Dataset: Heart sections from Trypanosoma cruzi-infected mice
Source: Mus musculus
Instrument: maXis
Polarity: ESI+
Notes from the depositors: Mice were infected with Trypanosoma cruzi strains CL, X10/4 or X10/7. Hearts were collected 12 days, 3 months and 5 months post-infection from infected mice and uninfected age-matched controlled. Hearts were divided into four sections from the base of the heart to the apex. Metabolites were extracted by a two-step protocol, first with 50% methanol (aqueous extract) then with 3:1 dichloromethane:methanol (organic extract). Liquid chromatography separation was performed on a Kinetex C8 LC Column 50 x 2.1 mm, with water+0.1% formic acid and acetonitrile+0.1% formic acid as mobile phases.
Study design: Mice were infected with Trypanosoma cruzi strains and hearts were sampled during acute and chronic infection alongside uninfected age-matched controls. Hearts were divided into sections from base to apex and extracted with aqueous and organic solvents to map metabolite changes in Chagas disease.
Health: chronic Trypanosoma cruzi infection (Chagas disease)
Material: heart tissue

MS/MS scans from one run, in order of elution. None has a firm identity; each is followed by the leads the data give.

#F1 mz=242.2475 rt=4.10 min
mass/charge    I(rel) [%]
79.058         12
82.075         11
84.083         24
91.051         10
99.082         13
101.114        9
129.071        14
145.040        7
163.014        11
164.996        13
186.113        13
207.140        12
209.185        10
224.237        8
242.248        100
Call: Tentative composition C15H32NO+. A better scan would help confirm this.

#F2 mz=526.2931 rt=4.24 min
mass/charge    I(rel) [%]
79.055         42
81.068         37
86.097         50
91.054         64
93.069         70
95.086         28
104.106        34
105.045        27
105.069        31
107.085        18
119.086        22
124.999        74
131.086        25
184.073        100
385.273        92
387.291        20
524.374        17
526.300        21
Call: Tentative composition C27H45NO7P+. Confidence 0.52.
Peaks: 387.291: C25H39O3+; 385.273: C25H37O3+; 131.086: C10H11+; 119.086: C9H11+; 107.085: C8H11+; 105.069: C8H9+; 104.106: C5H14NO+; 95.086: C7H11+; 93.069: C7H9+; 91.054: C7H7+; 86.097: C5H12N+; 81.068: C6H9+; 79.055: C6H7+

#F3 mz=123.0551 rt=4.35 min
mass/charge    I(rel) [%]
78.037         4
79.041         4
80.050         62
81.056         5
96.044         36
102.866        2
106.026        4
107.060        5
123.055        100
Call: Likely Nicotinamide, NC(=O)c1cccnc1 (C6H6N2O, [M+H]+). Class: Pyridines and derivatives. Confidence 0.89.
Ranked candidates for C6H6N2O [M+H]+: Nicotinamide, NC(=O)c1cccnc1 (0.89); not listed (0.11)
Peaks: 123.055: C6H7N2O+ precursor; 96.044: C5H6NO+ (loss of HCN); 80.050: C5H6N+ (loss of HNCO)

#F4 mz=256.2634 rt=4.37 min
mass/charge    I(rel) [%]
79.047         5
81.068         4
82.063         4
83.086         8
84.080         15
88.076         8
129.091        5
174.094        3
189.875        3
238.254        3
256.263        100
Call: Likely formula C16H33NO ([M+H]+, ion C16H34NO+). Confidence 0.83.
Peaks: 256.263: C16H34NO+ precursor; 88.076: C4H10NO+; 84.080: C5H10N+; 83.086: C6H11+; 81.068: C6H9+

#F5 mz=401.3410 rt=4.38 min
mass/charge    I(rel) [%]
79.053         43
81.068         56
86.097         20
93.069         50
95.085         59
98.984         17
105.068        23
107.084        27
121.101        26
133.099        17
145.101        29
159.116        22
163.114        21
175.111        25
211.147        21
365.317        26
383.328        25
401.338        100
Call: Losses from the precursor: H2O to 383.328, 2 H2O to 365.317. By mass alone: 145.101 C11H13+, 121.101 C9H13+, 93.069 C7H9+, 86.097 C5H12N+. Formula: undetermined. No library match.

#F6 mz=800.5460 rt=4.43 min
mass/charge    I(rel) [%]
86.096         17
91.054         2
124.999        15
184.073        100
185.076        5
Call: Likely formula C43H78NO10P ([M+H]+, ion C43H79NO10P+). Class: Glycerophospholipids. Confidence 0.77.
Peaks: 86.096: C5H12N+

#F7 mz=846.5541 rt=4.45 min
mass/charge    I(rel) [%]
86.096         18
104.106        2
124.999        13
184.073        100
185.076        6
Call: A weak lead: PC 40:7;O2, C48H82NO10P, [M+H-H2O]+. Confidence 0.67.
Peaks: 86.096: C5H12N+

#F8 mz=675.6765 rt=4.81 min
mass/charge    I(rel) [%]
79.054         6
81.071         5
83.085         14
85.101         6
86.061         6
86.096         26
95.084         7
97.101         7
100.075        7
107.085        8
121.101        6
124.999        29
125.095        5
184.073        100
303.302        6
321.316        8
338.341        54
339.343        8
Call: The ion at 338.341 would be the monomer if this is a proton-bound dimer. By mass alone: 121.101 C9H13+, 107.085 C8H11+, 97.101 C7H13+, 86.096 C5H12N+, 86.061 C4H8NO+, 85.101 C6H13+, 83.085 C6H11+, 81.071 C6H9+, 79.054 C6H7+. Formula: undetermined. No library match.

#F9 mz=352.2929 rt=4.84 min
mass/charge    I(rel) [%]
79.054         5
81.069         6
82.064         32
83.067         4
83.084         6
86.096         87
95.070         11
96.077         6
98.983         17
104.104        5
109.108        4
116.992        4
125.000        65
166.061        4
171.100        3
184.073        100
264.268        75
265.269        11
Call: By mass alone: 86.096 C5H12N+, 83.084 C6H11+. Formula: undetermined. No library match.

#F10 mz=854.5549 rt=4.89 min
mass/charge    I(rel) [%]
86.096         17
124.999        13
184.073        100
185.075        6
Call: A weak lead: PC 38:6;O3, C46H80NO11P, [M+H]+. Confidence 0.64.
Peaks: 86.096: C5H12N+

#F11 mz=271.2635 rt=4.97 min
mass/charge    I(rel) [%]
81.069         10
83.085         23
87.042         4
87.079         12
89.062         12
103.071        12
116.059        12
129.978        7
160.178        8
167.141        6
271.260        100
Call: Likely formula C17H34O2 ([M+H]+, ion C17H35O2+).

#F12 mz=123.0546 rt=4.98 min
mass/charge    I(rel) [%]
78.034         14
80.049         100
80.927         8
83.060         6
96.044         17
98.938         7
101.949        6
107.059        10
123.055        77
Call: Likely Nicotinamide, NC(=O)c1cccnc1 (C6H6N2O, [M+H]+). Class: Pyridines and derivatives. Confidence 0.87.
Ranked candidates for C6H6N2O [M+H]+: Nicotinamide, NC(=O)c1cccnc1 (0.87); not listed (0.13)
Peaks: 123.055: C6H7N2O+ precursor; 96.044: C5H6NO+ (loss of HCN); 80.049: C5H6N+ (loss of HNCO); 78.034: C5H4N+ (loss of CH3NO)

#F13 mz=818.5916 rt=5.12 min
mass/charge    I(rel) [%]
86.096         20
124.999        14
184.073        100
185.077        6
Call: A weak lead: PC 36:2;O2, C44H84NO10P, [M+H]+. Confidence 0.67.
Peaks: 86.096: C5H12N+

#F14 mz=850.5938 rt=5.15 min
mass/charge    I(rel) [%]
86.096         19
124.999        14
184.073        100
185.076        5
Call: Likely formula C48H84NO9P ([M+H]+, ion C48H85NO9P+). Confidence 0.89.
Peaks: 86.096: C5H12N+

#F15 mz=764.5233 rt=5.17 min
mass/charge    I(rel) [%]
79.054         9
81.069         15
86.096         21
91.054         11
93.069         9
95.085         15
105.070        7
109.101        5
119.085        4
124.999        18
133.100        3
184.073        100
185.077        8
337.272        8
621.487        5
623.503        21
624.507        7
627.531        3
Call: Tentative composition C43H75NO8P+. Class: Glycerophospholipids. Confidence 0.76.
Peaks: 623.503: C41H67O4+; 337.272: C21H37O3+; 109.101: C8H13+; 105.070: C8H9+; 95.085: C7H11+; 93.069: C7H9+; 91.054: C7H7+; 86.096: C5H12N+; 81.069: C6H9+; 79.054: C6H7+

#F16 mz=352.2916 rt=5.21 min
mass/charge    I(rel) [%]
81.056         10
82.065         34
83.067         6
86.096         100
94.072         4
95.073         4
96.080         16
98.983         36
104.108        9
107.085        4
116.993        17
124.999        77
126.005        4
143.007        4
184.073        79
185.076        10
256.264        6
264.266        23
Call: By mass alone: 104.108 C5H14NO+, 86.096 C5H12N+, 82.065 C5H8N+. Formula: undetermined. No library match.

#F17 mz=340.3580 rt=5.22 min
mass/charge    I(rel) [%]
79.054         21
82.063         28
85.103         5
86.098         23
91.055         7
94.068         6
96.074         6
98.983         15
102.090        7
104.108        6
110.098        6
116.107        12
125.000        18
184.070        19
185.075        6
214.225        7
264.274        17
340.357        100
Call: By mass alone: 91.055 C7H7+, 79.054 C6H7+. Possible markers: 91.055 (benzyl or tropylium). Formula: undetermined. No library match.

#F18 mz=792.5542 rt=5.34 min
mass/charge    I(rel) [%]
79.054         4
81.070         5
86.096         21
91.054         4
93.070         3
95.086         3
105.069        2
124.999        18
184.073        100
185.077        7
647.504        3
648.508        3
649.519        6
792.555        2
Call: Tentative composition C45H79NO8P+. Class: Glycerophospholipids. A better scan would help confirm this. Confidence 0.89.
Peaks: 792.555: C45H79NO8P+ precursor; 86.096: C5H12N+; 81.070: C6H9+; 79.054: C6H7+

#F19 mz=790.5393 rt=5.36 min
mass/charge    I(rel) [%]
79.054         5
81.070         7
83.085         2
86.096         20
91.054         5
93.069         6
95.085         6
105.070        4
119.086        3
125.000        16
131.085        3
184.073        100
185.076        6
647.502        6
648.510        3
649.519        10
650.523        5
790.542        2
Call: Tentative composition C45H77NO8P+. Class: Glycerophospholipids. Confidence 0.86.
Peaks: 790.542: C45H77NO8P+ precursor; 649.519: C43H69O4+; 95.085: C7H11+; 93.069: C7H9+; 91.054: C7H7+; 86.096: C5H12N+; 81.070: C6H9+; 79.054: C6H7+

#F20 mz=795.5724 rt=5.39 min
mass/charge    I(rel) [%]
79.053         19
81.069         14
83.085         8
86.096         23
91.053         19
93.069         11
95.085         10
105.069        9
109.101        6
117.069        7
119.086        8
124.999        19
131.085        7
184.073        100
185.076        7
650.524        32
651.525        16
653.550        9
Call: Tentative composition C45H81NO8P+.

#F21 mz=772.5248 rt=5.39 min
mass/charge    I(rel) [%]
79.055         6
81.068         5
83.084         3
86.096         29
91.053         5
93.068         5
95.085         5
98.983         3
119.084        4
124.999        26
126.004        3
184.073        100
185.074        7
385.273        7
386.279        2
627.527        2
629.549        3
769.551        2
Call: Tentative composition C45H75NO7P+. Another ion of the same compound would help confirm this. Confidence 0.65.
Peaks: 95.085: C7H11+; 93.068: C7H9+; 91.053: C7H7+; 86.096: C5H12N+; 79.055: C6H7+

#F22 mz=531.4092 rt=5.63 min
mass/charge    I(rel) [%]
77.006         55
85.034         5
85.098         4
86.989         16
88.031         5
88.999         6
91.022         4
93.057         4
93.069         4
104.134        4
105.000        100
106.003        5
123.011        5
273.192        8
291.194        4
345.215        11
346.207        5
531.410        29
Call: Tentatively CCCCCCCCCCCCOC(=O)CCSCCC(=O)OCCCCCCC(O)CCCCC or a related isomer (C30H58O5S, [M+H]+). A better scan would help confirm this. Confidence 0.54.
Ranked candidates for C30H58O5S [M+H]+: Didodecyl 3,3'-sulphinylbispropionate, CCCCCCCCCCCCOC(=O)CC[S+]([O-])CCC(=O)OCCCCCCCCCCCC (0.24); CCCCCCCCCCCCOC(=O)CCSCCC(=O)OCCCCCCC(O)CCCCC (0.03); not listed (0.73)
Peaks: 531.410: C30H59O5S+ precursor; 291.194: C18H27O3+; 123.011: C3H7O3S+; 105.000: C3H5O2S+; 93.069: C7H9+; 86.989: C3H3OS+; 77.006: C2H5OS+

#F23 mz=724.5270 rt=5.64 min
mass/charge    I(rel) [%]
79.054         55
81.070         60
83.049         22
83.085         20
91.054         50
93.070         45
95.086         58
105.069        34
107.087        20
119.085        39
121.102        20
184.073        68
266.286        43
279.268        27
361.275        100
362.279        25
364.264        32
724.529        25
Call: Composition C41H75NO7P+; not identified further. Class: Glycerophospholipids. A better scan would help confirm this. Confidence 0.98.
Peaks: 724.529: C41H75NO7P+ precursor; 364.264: C25H34NO+; 279.268: C19H35O+; 121.102: C9H13+; 119.085: C9H11+; 105.069: C8H9+; 95.086: C7H11+; 93.070: C7H9+; 91.054: C7H7+; 83.085: C6H11+; 83.049: C5H7O+; 81.070: C6H9+; 79.054: C6H7+

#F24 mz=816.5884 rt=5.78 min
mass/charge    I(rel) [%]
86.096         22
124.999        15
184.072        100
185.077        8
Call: Tentative composition C46H84NNaO7P+. Class: Glycerophospholipids. Confidence 0.57.
Peaks: 86.096: C5H12N+

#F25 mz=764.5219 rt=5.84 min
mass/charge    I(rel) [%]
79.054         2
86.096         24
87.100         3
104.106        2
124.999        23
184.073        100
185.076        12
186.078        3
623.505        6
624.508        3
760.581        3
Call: Tentative composition C43H75NO8P+. Class: Glycerophospholipids. Confidence 0.76.
Peaks: 623.505: C41H67O4+; 86.096: C5H12N+
